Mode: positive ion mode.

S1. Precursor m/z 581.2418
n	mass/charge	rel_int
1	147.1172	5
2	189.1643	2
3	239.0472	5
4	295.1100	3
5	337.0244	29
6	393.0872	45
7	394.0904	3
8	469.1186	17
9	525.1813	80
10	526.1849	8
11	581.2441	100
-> Mass differences fit C4H8 to 525.1813. Low-mass fragments fit 147.1172 C11H15+. RT = 472 s

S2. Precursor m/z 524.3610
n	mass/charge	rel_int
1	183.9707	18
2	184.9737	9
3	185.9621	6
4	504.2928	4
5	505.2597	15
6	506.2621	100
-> Best ion formula, uncertain: C26H53NO7P+. What was isolated is the M+2 isotope of that ion. RT = 466 s

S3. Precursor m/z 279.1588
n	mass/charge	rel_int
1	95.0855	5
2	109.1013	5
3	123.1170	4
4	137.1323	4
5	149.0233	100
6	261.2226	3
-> Tentatively Dibutyl phthalate, CCCCOC(=O)c1ccccc1C(=O)OCCCC or a related isomer (C16H22O4, [M+H]+). Class: Benzene and substituted derivatives. RT = 481 s.
Assigned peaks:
  95.0855 = C7H11+
  109.1013 = C8H13+
  123.1170 = C9H15+
  149.0233 = C8H5O3+
Possible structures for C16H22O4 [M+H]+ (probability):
  52% Dibutyl phthalate, CCCCOC(=O)c1ccccc1C(=O)OCCCC
  7% Diisobutyl phthalate, CC(C)COC(=O)c1ccccc1C(=O)OCC(C)C
  5% MEHP, CCCCC(CC)COC(=O)c1ccccc1C(=O)O
  36% not listed

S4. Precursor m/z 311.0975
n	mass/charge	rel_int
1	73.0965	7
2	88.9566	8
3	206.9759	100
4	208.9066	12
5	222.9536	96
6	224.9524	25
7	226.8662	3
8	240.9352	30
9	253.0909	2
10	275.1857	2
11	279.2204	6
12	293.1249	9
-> Reads as siloxane background ion. A better scan would help confirm this. RT = 493 s

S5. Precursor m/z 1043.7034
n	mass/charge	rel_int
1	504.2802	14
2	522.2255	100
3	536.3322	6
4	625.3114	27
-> Ion formula C52H105N2O14P2+; adduct and structure open. A better scan would help confirm this. Some main peaks are unassigned, so the spectrum may be mixed. RT = 471 s

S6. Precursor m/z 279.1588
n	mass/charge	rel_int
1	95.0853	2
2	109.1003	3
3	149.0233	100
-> Tentatively Dibutyl phthalate, CCCCOC(=O)c1ccccc1C(=O)OCCCC or a related isomer (C16H22O4, [M+H]+). Class: Benzene and substituted derivatives. RT = 443 s.
Assigned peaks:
  149.0233 = C8H5O3+
Possible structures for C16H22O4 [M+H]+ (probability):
  52% Dibutyl phthalate, CCCCOC(=O)c1ccccc1C(=O)OCCCC
  7% Diisobutyl phthalate, CC(C)COC(=O)c1ccccc1C(=O)OCC(C)C
  5% MEHP, CCCCC(CC)COC(=O)c1ccccc1C(=O)O
  36% not listed

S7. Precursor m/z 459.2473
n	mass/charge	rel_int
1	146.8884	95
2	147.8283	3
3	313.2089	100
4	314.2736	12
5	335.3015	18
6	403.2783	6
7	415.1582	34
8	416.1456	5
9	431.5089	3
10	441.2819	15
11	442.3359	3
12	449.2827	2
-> Best ion formula, uncertain: C21H41NaO7P+. A better scan would help confirm this. RT = 455 s

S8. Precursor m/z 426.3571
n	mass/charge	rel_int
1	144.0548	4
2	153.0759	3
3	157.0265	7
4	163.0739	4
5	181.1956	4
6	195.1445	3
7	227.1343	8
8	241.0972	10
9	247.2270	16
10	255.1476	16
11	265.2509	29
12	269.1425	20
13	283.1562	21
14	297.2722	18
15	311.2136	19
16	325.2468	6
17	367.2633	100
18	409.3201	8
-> Best ion formula, uncertain: C25H48NO4+. Some main peaks are unassigned, so the spectrum may be mixed. RT = 450 s

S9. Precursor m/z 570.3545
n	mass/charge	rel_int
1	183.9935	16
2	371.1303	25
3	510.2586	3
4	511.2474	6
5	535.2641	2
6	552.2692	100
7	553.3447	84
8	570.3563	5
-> Ion formula C30H53NO7P+; adduct and structure open. A better scan would help confirm this. Some main peaks are unassigned, so the spectrum may be mixed. RT = 441 s

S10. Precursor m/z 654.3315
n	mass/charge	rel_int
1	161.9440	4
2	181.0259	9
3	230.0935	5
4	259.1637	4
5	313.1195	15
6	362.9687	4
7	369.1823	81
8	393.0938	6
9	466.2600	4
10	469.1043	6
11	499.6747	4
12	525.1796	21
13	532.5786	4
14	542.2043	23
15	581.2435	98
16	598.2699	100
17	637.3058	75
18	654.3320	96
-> Best ion formula, uncertain: C33H54NO8P2+. A better scan would help confirm this. RT = 470 s.
Assigned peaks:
  181.0259 = C5H10O5P+
  230.0935 = C10H17NO3P+
  313.1195 = C15H22O5P+
  369.1823 = C19H30O5P+
  466.2600 = C28H36NO5+
  525.1796 = C25H35O8P2+
  581.2435 = C29H43O8P2+ (C4H11N lost)
  598.2699 = C29H46NO8P2+ (C4H8 lost)
  637.3058 = C33H51O8P2+ (NH3 lost)
  654.3320 = C33H54NO8P2+ precursor

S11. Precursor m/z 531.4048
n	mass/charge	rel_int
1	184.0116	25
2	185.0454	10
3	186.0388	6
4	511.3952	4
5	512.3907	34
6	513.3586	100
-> Best ion formula, uncertain: C33H55O5+. A better scan would help confirm this. Some main peaks are unassigned, so the spectrum may be mixed. RT = 463 s

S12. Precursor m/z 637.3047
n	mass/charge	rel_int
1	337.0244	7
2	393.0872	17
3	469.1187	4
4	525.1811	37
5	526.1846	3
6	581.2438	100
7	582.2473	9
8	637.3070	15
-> Best ion formula, uncertain: C33H51O8P2+. RT = 468 s.
Assigned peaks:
  337.0244 = C11H15O8P2+
  393.0872 = C15H23O8P2+
  469.1187 = C21H27O8P2+
  525.1811 = C25H35O8P2+
  581.2438 = C29H43O8P2+ (C4H8 lost)
  637.3070 = C33H51O8P2+ precursor
Possible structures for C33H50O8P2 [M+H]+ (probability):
  47% CC(C)(C)c1ccc(OP2(=O)OCC3(CO2)COP(=O)(Oc2ccc(C(C)(C)C)cc2C(C)(C)C)OC3)c(C(C)(C)C)c1
  53% not listed

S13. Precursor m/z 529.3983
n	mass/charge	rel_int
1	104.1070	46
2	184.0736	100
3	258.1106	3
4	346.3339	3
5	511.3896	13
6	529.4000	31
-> Mass differences fit H2O to 511.3896. Ranked ion formulas (unconfirmed): C32H53N2O4+, score 0.81. Top candidate: [M+H]+ of C32H52N2O4. If C32H53N2O4+: peaks explained: 511.3896 C32H51N2O3+, 104.1070 C5H14NO+. RT = 464 s

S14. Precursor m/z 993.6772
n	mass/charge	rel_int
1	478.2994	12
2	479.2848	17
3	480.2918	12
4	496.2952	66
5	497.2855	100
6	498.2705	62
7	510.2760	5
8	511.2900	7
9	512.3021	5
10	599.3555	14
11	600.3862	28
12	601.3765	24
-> Best ion formula, uncertain: C48H101N2O14P2+. What was isolated is the M+2 isotope of that ion. RT = 453 s

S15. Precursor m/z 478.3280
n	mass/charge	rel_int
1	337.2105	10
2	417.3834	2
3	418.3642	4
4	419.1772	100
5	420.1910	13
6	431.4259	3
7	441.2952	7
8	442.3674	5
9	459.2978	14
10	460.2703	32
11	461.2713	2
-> Ion formula C24H49NO6P+; adduct and structure open. A better scan would help confirm this. RT = 440 s

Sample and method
Species: Homo sapiens
Acquired on: LTQ Velos ETD
Study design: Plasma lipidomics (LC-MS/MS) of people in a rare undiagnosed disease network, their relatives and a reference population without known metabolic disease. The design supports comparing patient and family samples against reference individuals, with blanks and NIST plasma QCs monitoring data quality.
Material: blood plasma
Clinical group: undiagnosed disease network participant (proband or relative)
Method: LC-MS/MS lipidomics positive mode
Study: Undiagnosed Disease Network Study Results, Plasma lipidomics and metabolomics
